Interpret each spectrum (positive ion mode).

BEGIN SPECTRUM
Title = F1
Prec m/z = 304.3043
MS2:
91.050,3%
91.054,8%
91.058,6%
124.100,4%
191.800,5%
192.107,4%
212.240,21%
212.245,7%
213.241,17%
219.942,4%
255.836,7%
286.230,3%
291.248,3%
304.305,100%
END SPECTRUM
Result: Precursor loses C3H9NO2 to 213.241. RT 13.5 min. CE 15.

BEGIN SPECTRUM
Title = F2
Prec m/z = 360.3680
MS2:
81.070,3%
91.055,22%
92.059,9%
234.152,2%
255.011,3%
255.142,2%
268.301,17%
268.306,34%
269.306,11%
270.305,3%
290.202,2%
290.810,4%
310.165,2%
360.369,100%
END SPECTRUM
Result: Precursor loses C3H9NO2 to 269.306. By mass alone: 81.070 C6H9+. RT 13.6 min. CE 15.

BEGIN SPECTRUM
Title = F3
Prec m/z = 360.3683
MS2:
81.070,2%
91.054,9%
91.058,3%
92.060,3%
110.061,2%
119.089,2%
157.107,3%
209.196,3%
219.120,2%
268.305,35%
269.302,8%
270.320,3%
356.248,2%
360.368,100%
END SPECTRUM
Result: Precursor loses C3H9NO2 to 269.302. By mass alone: 81.070 C6H9+. RT 13.7 min. CE 15.

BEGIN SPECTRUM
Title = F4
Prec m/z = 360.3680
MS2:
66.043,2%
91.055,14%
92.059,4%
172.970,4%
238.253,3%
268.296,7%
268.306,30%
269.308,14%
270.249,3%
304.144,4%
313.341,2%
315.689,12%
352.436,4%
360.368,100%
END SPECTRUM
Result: Unassigned. RT 13.7 min. CE 15.

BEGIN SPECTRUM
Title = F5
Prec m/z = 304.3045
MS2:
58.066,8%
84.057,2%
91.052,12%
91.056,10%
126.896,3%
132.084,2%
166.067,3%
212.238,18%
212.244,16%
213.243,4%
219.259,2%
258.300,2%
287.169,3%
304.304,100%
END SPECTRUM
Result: Precursor loses CH2O2 to 258.300. By mass alone: 58.066 C3H8N+. RT 13.8 min. CE 15.

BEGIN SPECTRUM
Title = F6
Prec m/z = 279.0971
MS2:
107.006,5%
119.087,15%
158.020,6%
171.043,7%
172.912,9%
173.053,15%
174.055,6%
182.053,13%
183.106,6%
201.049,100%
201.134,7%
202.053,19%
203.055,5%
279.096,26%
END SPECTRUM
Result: Precursor loses C6H6 to 201.049. By mass alone: 173.053 C6H9N2O4+. RT 13.8 min. CE 15.

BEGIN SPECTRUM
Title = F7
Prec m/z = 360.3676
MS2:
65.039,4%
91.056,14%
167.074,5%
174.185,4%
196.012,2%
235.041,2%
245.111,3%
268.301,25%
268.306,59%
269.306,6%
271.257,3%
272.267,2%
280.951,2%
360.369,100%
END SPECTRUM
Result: By mass alone: 65.039 C5H5+. RT 13.9 min. CE 15.

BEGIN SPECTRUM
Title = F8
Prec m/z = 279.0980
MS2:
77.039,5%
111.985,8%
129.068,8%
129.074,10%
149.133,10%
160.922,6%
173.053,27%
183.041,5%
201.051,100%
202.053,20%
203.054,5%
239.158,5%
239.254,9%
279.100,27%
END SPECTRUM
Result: Precursor loses C6H6 to 201.051. By mass alone: 173.053 C6H9N2O4+. RT 13.9 min. CE 15.

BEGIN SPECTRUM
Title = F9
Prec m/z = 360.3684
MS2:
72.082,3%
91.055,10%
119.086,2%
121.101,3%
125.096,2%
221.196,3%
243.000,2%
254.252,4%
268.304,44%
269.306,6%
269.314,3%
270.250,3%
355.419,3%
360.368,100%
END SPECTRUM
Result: By mass alone: 121.101 C9H13+, 72.082 C4H10N+. RT 13.9 min. CE 15.

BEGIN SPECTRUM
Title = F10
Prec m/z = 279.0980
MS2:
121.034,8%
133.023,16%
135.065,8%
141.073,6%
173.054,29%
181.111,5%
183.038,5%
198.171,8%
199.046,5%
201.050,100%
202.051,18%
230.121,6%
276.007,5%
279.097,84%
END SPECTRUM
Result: Tentative formulas, best first: C13H15N2O5+ (65% of fragment height). Precursor loses C6H6 to 201.050. RT 14.1 min. CE 15.

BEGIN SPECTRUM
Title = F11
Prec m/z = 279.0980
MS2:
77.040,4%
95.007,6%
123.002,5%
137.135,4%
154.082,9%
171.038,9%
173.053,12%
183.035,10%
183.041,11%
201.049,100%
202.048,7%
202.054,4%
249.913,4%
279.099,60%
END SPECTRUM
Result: Precursor loses C6H6 to 201.049. By mass alone: 173.053 C6H9N2O4+. RT 14.1 min. CE 15.

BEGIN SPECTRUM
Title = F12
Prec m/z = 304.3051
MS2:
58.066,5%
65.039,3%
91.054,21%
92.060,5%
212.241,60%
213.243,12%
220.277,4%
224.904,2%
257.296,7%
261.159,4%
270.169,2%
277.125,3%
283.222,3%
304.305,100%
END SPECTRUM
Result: By mass alone: 65.039 C5H5+, 58.066 C3H8N+. RT 14.2 min. CE 15.

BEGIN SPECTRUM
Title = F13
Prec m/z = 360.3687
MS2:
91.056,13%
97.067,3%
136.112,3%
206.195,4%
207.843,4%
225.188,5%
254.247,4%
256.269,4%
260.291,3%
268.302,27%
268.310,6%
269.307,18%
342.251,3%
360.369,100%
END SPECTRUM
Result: Precursor loses C3H9NO2 to 269.307. By mass alone: 136.112 C9H14N+. RT 14.2 min. CE 15.

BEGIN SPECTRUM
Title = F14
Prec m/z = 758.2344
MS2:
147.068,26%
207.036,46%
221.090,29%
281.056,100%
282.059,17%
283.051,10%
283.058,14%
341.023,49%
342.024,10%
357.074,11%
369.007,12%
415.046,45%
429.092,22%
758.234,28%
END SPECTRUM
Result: No annotation. RT 14.2 min. CE 15.

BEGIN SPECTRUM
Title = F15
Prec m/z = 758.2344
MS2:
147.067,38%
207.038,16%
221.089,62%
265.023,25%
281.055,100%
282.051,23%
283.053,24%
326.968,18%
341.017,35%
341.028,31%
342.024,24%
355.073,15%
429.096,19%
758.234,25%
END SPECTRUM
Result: No annotation. RT 14.2 min. CE 15.

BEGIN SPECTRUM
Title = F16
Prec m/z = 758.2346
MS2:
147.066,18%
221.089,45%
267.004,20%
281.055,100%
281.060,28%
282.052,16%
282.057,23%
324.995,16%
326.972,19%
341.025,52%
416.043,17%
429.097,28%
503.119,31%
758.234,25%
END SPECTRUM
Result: Tentative formulas, best first: C29H44NO22+ (97% of fragment height). RT 14.3 min. CE 15.

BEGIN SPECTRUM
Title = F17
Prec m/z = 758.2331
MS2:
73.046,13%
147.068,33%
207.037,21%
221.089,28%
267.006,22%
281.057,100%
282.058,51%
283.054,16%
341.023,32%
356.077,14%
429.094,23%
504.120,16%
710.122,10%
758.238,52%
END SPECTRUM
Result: Tentative formulas, best first: C29H44NO22+ (92% of fragment height). RT 14.4 min. CE 15.

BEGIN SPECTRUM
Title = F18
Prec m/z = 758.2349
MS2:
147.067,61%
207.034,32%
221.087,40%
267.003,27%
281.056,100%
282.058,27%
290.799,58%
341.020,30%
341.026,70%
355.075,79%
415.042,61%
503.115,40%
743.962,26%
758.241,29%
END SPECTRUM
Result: Tentative formulas, best first: C29H44NO22+ (89% of fragment height). RT 14.4 min. CE 15.

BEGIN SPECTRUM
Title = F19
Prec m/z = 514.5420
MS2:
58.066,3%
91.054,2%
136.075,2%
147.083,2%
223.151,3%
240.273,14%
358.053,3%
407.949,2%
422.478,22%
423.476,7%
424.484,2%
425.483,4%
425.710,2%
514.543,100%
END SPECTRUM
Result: Precursor loses C3H9NO2 to 423.476. By mass alone: 58.066 C3H8N+. RT 14.4 min. CE 15.

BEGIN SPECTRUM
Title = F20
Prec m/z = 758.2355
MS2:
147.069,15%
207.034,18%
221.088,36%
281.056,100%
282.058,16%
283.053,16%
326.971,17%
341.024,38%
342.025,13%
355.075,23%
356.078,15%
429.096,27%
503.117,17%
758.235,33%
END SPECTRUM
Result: Tentative formulas, best first: C29H44NO22+ (97% of fragment height). RT 14.5 min. CE 15.

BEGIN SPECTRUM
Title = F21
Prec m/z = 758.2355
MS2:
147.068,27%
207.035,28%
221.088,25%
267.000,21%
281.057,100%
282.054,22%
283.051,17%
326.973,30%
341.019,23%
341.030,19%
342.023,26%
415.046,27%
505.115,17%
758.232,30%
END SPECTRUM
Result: Tentative formulas, best first: C47H36NO9+ (100% of fragment height). RT 14.5 min. CE 15.

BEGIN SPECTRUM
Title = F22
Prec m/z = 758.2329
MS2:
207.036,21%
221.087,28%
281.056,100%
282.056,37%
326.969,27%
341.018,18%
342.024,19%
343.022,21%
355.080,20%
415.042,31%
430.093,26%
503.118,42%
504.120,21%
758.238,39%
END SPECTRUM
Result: No confident match or formula. RT 14.5 min. CE 15.

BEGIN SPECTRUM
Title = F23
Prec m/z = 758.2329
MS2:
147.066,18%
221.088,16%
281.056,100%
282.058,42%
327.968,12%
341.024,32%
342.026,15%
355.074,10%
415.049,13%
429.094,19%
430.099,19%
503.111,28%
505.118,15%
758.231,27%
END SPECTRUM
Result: No annotation. RT 14.5 min. CE 15.

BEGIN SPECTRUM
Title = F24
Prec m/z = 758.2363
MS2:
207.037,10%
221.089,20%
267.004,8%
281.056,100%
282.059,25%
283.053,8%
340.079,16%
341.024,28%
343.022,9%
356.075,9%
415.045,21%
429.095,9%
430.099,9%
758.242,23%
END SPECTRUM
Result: Tentative formulas, best first: C29H44NO22+ (100% of fragment height). RT 14.6 min. CE 15.

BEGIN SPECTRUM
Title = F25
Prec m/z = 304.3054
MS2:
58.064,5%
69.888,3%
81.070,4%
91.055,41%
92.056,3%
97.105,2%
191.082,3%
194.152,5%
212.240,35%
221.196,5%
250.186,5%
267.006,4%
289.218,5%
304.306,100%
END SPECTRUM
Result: By mass alone: 81.070 C6H9+, 58.064 C3H8N+. RT 14.6 min. CE 15.

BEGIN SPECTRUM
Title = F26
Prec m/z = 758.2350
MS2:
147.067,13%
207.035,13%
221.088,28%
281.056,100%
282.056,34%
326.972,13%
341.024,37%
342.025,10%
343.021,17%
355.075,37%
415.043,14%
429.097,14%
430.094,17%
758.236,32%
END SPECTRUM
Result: Tentative formulas, best first: C29H44NO22+ (100% of fragment height). RT 14.6 min. CE 15.

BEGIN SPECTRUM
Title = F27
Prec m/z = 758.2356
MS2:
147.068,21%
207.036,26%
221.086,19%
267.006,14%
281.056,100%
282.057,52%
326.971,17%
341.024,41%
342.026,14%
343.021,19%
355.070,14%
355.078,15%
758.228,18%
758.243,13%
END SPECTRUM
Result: No annotation. RT 14.7 min. CE 15.

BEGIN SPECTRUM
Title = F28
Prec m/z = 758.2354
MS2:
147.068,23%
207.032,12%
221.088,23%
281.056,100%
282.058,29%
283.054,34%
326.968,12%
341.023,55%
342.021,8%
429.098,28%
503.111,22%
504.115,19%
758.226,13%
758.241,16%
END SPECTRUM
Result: No confident match or formula. RT 14.7 min. CE 15.

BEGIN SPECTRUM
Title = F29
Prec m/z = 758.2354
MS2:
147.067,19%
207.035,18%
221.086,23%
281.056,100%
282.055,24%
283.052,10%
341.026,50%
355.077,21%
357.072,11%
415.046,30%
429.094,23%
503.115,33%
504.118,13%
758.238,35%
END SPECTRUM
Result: No annotation. RT 14.7 min. CE 15.

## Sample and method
Instrument: Waters SYNAPT G2-S
